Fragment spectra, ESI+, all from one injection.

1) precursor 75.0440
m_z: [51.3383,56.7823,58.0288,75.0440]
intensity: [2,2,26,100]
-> Ion formula C3H7O2+; adduct and structure open. This scan alone may not settle the call. Eluted at 11.6 min.

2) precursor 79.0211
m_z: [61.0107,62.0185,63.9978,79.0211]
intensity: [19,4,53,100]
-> Best structure, with high confidence: Dimethyl sulfoxide, C[S+](C)[O-] (C2H6OS, [M+H]+). Estimated probability 0.90. Eluted at 11.7 min.
Annotated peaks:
  61.0107 C2H5S+
  79.0211 precursor
Candidates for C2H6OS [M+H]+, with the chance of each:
  Dimethyl sulfoxide, C[S+](C)[O-] (0.90)
  other (0.10)

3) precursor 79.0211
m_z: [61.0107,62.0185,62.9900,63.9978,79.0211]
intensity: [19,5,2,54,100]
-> Best structure, with high confidence: Dimethyl sulfoxide, C[S+](C)[O-] (C2H6OS, [M+H]+). Estimated probability 0.90. Eluted at 11.5 min.
Annotated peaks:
  61.0107 C2H5S+
  79.0211 precursor
Candidates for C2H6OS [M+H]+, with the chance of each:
  Dimethyl sulfoxide, C[S+](C)[O-] (0.90)
  other (0.10)

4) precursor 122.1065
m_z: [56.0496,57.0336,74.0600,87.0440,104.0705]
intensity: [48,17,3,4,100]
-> No confident match or formula. Eluted at 11.7 min.

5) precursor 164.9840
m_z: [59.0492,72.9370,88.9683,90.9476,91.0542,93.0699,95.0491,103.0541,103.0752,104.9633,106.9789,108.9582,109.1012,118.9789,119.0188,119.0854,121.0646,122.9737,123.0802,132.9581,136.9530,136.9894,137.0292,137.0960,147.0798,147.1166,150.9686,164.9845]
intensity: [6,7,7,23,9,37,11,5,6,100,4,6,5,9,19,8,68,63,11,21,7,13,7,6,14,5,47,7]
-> Likely iron adduct ion: FeC3H9O4+. Estimated probability 0.97. Eluted at 11.7 min.

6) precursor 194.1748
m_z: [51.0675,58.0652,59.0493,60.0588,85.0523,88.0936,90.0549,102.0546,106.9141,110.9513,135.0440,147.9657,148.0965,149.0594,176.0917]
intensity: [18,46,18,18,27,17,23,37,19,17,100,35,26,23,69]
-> Ion formula probably C9H24NO3+. This spectrum alone may not be enough to confirm it. Eluted at 11.5 min.

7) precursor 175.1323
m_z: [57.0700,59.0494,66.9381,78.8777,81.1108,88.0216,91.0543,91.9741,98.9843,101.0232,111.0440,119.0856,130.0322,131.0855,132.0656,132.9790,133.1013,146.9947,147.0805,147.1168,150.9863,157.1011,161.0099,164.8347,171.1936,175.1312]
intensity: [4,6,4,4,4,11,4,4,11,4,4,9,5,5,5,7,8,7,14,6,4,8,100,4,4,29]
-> Ion formula probably C9H19O3+. This ion alone may not settle the call. Eluted at 11.8 min.

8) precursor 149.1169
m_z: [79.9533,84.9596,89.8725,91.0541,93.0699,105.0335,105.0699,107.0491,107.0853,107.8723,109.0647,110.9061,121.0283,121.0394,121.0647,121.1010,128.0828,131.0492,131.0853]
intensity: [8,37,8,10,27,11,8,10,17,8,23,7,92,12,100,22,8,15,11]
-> Ion formula probably C7H17O3+. This ion alone may not settle the call. Eluted at 11.7 min.

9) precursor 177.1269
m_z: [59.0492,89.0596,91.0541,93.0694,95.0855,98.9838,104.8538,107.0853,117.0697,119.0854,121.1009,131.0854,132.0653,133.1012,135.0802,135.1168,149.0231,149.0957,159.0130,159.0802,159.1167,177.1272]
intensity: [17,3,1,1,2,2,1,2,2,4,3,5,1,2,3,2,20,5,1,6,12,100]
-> Ion formula C12H17O+; adduct and structure open. Estimated probability 1.00. Eluted at 11.5 min.
Annotated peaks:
  59.0492 C3H7O+
  91.0541 C7H7+
  93.0694 C7H9+
  95.0855 C7H11+
  107.0853 C8H11+
  117.0697 C9H9+
  119.0854 C9H11+
  121.1009 C9H13+
  131.0854 C10H11+
  133.1012 C10H13+
  135.0802 C9H11O+
  135.1168 C10H15+
  149.0957 C10H13O+
  159.1167 C12H15+
  177.1272 precursor

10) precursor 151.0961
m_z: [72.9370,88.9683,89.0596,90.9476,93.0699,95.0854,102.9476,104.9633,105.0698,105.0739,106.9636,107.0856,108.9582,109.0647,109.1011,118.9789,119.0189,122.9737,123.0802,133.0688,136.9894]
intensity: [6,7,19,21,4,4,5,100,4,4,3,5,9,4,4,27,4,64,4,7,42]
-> C6H15O4+; most likely C6H14O4 as [M+H]+. No structure assigned. Some main peaks are unassigned, so the spectrum may be mixed. Eluted at 11.8 min.

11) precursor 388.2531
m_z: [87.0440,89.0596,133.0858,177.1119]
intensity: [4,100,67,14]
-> [M+NH4]+ of C16H34O9, probably Octaethylene glycol, OCCOCCOCCOCCOCCOCCOCCOCCO. Likely class: Organooxygen compounds. Estimated probability 0.88. Eluted at 11.6 min.
Annotated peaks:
  89.0596 C4H9O2+
  133.0858 C6H13O3+
  177.1119 C8H17O4+
Candidates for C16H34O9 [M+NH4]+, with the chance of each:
  Octaethylene glycol, OCCOCCOCCOCCOCCOCCOCCOCCO (0.88)
  other (0.12)

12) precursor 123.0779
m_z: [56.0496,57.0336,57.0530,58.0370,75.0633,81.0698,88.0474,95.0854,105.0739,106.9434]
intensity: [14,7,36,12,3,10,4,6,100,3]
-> Fragments with one fitting formula: 81.0698 C6H9+, 57.0336 C3H5O+, 56.0496 C3H6N+. Eluted at 11.8 min.

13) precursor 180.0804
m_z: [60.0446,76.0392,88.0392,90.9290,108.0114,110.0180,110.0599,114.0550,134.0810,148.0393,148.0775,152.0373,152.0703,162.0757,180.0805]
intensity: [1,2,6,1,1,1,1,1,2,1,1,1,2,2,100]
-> Fragments with one fitting formula: 88.0392 C3H6NO2+, 76.0392 C2H6NO2+, 60.0446 C2H6NO+. Eluted at 11.6 min.

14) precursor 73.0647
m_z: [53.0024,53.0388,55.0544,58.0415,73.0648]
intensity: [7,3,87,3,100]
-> C4H9O+; most likely C4H8O as [M+H]+. No structure assigned. Likely class: Organooxygen compounds. Estimated probability 0.95. Eluted at 11.6 min.
Annotated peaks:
  55.0544 C4H7+
  73.0648 precursor
Candidates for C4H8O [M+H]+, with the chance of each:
  Butanone, CCC(C)=O (0.47)
  2-methylpropanal, CC(C)C=O (0.11)
  other (0.42)

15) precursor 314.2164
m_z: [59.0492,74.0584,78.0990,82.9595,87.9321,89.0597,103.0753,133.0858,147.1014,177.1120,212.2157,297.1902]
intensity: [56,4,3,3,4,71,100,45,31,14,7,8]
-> [M+NH4]+ of C13H28O7, probably hexaethylene glycol monomethyl ether, COCCOCCOCCOCCOCCOCCO. Likely class: Organooxygen compounds. Estimated probability 0.78. Eluted at 11.7 min.
Annotated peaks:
  59.0492 C3H7O+
  89.0597 C4H9O2+
  103.0753 C5H11O2+
  133.0858 C6H13O3+
  147.1014 C7H15O3+
  297.1902 C13H29O7+
Candidates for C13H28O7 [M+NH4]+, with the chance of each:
  hexaethylene glycol monomethyl ether, COCCOCCOCCOCCOCCOCCO (0.78)
  other (0.22)

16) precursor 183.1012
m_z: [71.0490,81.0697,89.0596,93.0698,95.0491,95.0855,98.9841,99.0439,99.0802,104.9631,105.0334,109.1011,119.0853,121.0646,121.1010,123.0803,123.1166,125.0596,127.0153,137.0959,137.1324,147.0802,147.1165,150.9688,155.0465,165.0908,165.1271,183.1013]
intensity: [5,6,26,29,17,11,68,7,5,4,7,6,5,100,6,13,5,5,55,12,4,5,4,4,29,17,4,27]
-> C10H15O3+; most likely C10H14O3 as [M+H]+. No structure assigned. Estimated probability 0.83. Eluted at 11.5 min.
Annotated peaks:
  71.0490 C4H7O+
  81.0697 C6H9+
  89.0596 C4H9O2+
  93.0698 C7H9+
  95.0491 C6H7O+
  95.0855 C7H11+
  99.0439 C5H7O2+
  99.0802 C6H11O+
  105.0334 C7H5O+
  109.1011 C8H13+
  119.0853 C9H11+
  121.0646 C8H9O+
  121.1010 C9H13+
  123.0803 C8H11O+
  125.0596 C7H9O2+
  137.0959 C9H13O+
  147.0802 C10H11O+
  165.0908 C10H13O2+
  183.1013 precursor
Candidates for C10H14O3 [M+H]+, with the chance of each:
  2-(2-phenoxyethoxy)ethanol, OCCOCCOc1ccccc1 (0.22)
  other (0.78)

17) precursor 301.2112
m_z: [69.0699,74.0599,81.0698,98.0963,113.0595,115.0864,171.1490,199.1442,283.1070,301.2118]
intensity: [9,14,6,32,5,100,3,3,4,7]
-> Ion formula probably C15H29N2O4+. Estimated probability 0.51. Eluted at 11.6 min.
Annotated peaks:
  69.0699 C5H9+
  74.0599 C3H8NO+
  81.0698 C6H9+
  98.0963 C6H12N+
  113.0595 C6H9O2+
  115.0864 C5H11N2O+
  301.2118 precursor

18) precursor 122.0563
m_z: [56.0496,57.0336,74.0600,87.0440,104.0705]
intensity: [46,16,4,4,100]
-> Fragments with one fitting formula: 57.0336 C3H5O+, 56.0496 C3H6N+. Eluted at 11.7 min.

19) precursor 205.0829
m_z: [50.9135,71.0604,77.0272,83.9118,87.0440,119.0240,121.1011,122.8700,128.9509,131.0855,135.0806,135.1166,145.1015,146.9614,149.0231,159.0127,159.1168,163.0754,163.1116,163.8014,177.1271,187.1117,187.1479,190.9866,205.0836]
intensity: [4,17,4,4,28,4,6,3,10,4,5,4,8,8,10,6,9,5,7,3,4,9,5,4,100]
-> Ion formula C10H14NaO3+; adduct and structure open. This ion alone may not settle the call. Eluted at 11.6 min.

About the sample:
Instrument: Q Exactive HF
Study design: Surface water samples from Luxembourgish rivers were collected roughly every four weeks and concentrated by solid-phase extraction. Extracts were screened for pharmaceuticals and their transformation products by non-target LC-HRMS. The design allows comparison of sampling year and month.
This injection: setting: river, Luxembourg monitoring; method: LC-HRMS Q Exactive HF, positive mode; extract: solid-phase extraction (HLB disk), acetonitrile/water 10:90; material: river surface water
Title: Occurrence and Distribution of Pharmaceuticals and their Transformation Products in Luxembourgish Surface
